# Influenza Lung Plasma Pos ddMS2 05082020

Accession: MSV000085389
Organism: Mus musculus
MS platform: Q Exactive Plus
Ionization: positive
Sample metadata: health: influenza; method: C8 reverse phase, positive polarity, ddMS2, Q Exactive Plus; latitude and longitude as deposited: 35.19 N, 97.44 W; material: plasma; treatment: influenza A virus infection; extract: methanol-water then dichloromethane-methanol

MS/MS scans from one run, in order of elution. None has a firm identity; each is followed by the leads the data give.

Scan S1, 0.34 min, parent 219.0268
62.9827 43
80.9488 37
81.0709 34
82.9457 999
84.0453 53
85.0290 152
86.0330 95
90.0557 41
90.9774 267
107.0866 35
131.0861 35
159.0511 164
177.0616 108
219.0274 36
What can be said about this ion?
Small ions: 85.0290 C4H5O2+, 84.0453 C4H6NO+. No confident formula. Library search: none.

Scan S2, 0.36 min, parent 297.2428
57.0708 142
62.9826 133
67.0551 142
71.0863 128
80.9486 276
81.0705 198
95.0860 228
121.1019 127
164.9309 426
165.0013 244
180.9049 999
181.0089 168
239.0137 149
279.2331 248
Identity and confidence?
Ion formula C18H33O3+; adduct and structure open. Much of the strong signal is not assigned to this ion.

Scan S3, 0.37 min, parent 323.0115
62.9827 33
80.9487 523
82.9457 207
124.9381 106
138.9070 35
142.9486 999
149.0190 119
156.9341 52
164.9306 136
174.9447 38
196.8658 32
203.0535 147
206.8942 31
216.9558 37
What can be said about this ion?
Likely inorganic or metal-containing ion. (p = 0.80)

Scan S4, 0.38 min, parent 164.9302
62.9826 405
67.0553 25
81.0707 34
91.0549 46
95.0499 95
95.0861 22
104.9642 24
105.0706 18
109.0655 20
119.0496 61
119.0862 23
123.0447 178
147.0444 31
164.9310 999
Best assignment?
No confident formula. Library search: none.

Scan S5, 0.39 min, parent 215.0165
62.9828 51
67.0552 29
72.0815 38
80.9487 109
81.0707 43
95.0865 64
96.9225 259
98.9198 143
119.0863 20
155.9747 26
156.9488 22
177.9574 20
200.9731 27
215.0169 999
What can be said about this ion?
Ion formula probably C6H8NaO7+. This scan alone may not settle the call.

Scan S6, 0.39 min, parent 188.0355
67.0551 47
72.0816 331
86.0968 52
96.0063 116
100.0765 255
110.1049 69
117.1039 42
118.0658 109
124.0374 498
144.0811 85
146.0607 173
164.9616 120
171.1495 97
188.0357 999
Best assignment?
[M+Na]+ of C5H11NO3S, probably Methionine sulfoxide, C[S+]([O-])CCC(N)C(=O)O. (p = 0.86).
Annotated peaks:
- 188.0357 = precursor
- 124.0374 = C4H7NNaO2+ (loss of CH4OS)
- 100.0765 = C5H10NO+ (loss of HNaO2S)
- 96.0063 = C2H3NNaO2+ (loss of C3H8OS)
- 72.0816 = C4H10N+ (loss of CHNaO3S)
- 67.0551 = C5H7+ (loss of H4NNaO3S)
Structure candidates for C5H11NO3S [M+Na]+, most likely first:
- Methionine sulfoxide, C[S+]([O-])CCC(N)C(=O)O, p=86%
- other, p=14%

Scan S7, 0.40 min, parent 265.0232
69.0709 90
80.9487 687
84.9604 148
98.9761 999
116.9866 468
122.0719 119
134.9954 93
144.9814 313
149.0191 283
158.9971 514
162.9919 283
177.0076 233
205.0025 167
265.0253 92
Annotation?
Precursor loses C2H4O2 to 205.0025, C6H12O6 to 84.9604. No confident formula. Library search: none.

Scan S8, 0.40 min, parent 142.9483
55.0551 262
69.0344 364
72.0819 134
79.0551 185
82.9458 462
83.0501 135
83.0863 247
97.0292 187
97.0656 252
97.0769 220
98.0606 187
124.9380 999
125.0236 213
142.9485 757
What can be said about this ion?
Precursor loses H2O to 124.9380. No confident formula. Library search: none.

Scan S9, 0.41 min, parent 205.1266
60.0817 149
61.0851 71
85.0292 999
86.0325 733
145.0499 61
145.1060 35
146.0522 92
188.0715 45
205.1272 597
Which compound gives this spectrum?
Ion formula C9H18NO4+; adduct and structure open. Class: Carboxylic acids and derivatives. The selected precursor is its M+1 isotope peak. (p = 0.98)

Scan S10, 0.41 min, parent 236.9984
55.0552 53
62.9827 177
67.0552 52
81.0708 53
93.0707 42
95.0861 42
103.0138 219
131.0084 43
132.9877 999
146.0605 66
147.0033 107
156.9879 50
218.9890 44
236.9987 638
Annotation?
Candidate ion formulas, none certain: C8H10ClO4S+ (score 0.12, explains 55%). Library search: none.

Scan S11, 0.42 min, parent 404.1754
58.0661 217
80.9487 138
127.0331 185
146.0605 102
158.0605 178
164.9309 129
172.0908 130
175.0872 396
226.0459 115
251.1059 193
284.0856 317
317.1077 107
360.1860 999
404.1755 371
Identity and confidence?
Small ions: 58.0661 C3H8N+. No confident formula. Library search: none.

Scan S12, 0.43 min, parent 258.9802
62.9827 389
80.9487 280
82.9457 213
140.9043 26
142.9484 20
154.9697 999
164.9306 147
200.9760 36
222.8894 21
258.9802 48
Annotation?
Likely inorganic or metal-containing ion. (p = 0.80)

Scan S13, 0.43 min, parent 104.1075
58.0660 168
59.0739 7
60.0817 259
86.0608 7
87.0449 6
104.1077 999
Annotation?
[M]+ of C5H14NO; a weak lead is Choline, C[N+](C)(C)CCO or something close to it. Class: Organonitrogen compounds. (p = 0.62).
Annotated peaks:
- 104.1077 = precursor
- 60.0817 = C3H10N+ (loss of C2H4O)
- 58.0660 = C3H8N+ (loss of C2H6O)
Structure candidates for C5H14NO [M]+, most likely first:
- Choline, C[N+](C)(C)CCO, p=47%
- other, p=53%

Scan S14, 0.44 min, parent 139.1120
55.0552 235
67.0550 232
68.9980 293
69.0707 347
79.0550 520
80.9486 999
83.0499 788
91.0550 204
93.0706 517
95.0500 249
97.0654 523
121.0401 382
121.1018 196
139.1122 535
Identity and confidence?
Ion formula C9H15O+; adduct and structure open. (p = 1.00).
Annotated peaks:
- 139.1122 = precursor
- 121.1018 = C9H13+ (loss of H2O)
- 97.0654 = C6H9O+ (loss of C3H6)
- 95.0500 = C6H7O+ (loss of C3H8)
- 93.0706 = C7H9+ (loss of C2H6O)
- 91.0550 = C7H7+ (loss of C2H8O)
- 83.0499 = C5H7O+ (loss of C4H8)
- 79.0550 = C6H7+ (loss of C3H8O)
- 69.0707 = C5H9+ (loss of C4H6O)
- 67.0550 = C5H7+ (loss of C4H8O)
- 55.0552 = C4H7+ (loss of C5H8O)
Structure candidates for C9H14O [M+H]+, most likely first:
- 2,4-Nonadienal, CCCCC=CC=CC=O, p=25%
- other, p=75%

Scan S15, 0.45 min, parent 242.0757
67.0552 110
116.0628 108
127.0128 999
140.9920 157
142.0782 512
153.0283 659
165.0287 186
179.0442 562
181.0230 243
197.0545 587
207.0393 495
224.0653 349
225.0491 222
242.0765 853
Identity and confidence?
Precursor loses H2O to 224.0653, H2O + NH3 to 207.0393, CH3NO to 197.0545. No confident formula. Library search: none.

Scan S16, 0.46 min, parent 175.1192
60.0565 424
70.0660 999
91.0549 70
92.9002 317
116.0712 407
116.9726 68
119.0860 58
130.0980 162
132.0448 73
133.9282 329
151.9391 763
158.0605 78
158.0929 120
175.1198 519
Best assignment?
[M+H]+ of C6H14N4O2, probably Arginine, NC(N)=NCCCC(N)C(=O)O. Class: Carboxylic acids and derivatives. (p = 0.87).
Annotated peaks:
- 175.1198 = precursor
- 158.0929 = C6H12N3O2+ (loss of NH3)
- 130.0980 = C5H12N3O+ (loss of CH3NO)
- 116.0712 = C5H10NO2+ from *CCCC(N)C(=O)O
- 70.0660 = C4H8N+ (loss of C2H7N3O2)
Structure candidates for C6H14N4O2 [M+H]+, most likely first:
- Arginine, NC(N)=NCCCC(N)C(=O)O, p=87%
- other, p=13%

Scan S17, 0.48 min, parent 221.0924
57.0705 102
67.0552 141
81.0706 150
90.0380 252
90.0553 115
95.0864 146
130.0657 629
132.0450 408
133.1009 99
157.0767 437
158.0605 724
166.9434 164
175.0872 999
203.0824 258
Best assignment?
Ion formula C11H13N2O3+; adduct and structure open. This scan alone may not settle the call. (p = 0.96).
Annotated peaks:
- 203.0824 = C11H11N2O2+ (loss of H2O)
- 175.0872 = C10H11N2O+ (loss of CH2O2)
- 158.0605 = C10H8NO+ (loss of CH5NO2)
- 157.0767 = C10H9N2+ (loss of CH2O2 + H2O)
- 132.0450 = C8H6NO+ (loss of C3H7NO2)
- 130.0657 = C9H8N+ (loss of C2H5NO3)
- 95.0864 = C7H11+ (loss of C4H2N2O3)
- 90.0553 = C3H8NO2+ (loss of C8H5NO)
- 81.0706 = C6H9+ (loss of C5H4N2O3)
- 67.0552 = C5H7+ (loss of C6H6N2O3)
- 57.0705 = C4H9+ (loss of C7H4N2O3)

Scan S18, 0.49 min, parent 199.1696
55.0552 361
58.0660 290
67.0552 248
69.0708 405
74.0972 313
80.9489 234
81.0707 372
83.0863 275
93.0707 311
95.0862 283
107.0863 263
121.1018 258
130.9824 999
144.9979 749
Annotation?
C12H23O2+; most likely C12H22O2 as [M+H]+. No structure assigned. (p = 0.77).
Annotated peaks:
- 121.1018 = C9H13+ (loss of C3H10O2)
- 107.0863 = C8H11+ (loss of C4H12O2)
- 95.0862 = C7H11+ (loss of C5H12O2)
- 93.0707 = C7H9+ (loss of C5H14O2)
- 83.0863 = C6H11+ (loss of C6H12O2)
- 81.0707 = C6H9+ (loss of C6H14O2)
- 69.0708 = C5H9+ (loss of C7H14O2)
- 67.0552 = C5H7+ (loss of C7H16O2)
- 55.0552 = C4H7+ (loss of C8H16O2)

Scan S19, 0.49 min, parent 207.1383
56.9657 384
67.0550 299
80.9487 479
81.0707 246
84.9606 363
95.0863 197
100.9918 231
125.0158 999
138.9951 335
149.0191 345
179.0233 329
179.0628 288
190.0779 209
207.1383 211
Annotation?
Ion formula probably C13H19O2+. The call may need more than this one scan. Much of the strong signal is not assigned to this ion.

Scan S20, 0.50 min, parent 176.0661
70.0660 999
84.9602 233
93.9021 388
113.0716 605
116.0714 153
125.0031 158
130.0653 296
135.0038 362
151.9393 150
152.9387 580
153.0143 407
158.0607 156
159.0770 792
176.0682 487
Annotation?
Small ions: 113.0716 C5H9N2O+. No confident formula. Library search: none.

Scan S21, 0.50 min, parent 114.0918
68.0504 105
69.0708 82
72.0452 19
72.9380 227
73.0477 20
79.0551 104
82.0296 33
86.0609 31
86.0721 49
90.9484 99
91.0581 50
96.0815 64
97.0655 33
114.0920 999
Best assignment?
C6H12NO+; most likely C6H11NO as [M+H]+. No structure assigned.

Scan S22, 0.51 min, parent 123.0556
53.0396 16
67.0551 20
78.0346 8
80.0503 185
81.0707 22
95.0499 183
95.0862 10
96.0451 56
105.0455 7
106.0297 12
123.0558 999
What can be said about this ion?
[M+H]+ of C6H6N2O; a weak lead is Nicotinamide, NC(=O)c1cccnc1 or something close to it. Class: Pyridines and derivatives. (p = 0.67).
Annotated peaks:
- 123.0558 = precursor
- 106.0297 = C6H4NO+ (loss of NH3)
- 96.0451 = C5H6NO+ (loss of HCN)
- 80.0503 = C5H6N+ (loss of HNCO)
- 78.0346 = C5H4N+ (loss of CH3NO)
- 67.0551 = C5H7+ (loss of CN2O)
- 53.0396 = C4H5+ (loss of C2H2N2O)
Structure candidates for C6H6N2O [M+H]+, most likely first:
- Nicotinamide, NC(=O)c1cccnc1, p=48%
- other, p=52%

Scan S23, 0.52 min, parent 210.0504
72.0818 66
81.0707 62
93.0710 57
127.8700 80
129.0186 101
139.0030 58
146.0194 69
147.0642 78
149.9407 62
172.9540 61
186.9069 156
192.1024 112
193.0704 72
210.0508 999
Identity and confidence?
No confident formula. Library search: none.

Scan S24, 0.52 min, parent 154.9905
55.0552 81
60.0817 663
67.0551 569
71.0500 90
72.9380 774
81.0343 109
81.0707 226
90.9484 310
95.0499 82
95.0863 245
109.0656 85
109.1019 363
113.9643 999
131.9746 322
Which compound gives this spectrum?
Likely iron adduct ion: FeC4H7N2O+. (p = 0.95)

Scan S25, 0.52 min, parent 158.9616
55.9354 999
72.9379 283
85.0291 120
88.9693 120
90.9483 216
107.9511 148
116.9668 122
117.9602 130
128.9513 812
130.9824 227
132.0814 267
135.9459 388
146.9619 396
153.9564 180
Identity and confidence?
Likely inorganic or metal-containing ion. (p = 0.80)

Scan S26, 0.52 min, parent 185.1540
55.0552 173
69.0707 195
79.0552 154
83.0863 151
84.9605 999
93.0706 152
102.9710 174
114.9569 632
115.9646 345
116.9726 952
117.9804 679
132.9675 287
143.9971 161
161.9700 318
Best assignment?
Likely inorganic or metal-containing ion. (p = 0.80)

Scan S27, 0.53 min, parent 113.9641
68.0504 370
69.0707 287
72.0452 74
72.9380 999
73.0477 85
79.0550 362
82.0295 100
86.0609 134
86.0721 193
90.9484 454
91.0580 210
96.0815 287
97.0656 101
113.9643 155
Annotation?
Likely iron adduct ion: FeC2H4NO+. (p = 0.97)

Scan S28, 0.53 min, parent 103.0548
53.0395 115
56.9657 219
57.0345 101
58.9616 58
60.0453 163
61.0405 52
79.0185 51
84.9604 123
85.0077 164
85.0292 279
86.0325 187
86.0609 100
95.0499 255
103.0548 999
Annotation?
Ion formula C8H7+; adduct and structure open. This scan alone may not settle the call. Much of the strong signal is not assigned to this ion.

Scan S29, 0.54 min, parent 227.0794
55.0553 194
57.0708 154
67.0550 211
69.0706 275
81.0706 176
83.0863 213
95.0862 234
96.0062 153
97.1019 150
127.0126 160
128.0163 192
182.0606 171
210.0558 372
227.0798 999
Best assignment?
Ion formula C11H12N2NaO2+; adduct and structure open.
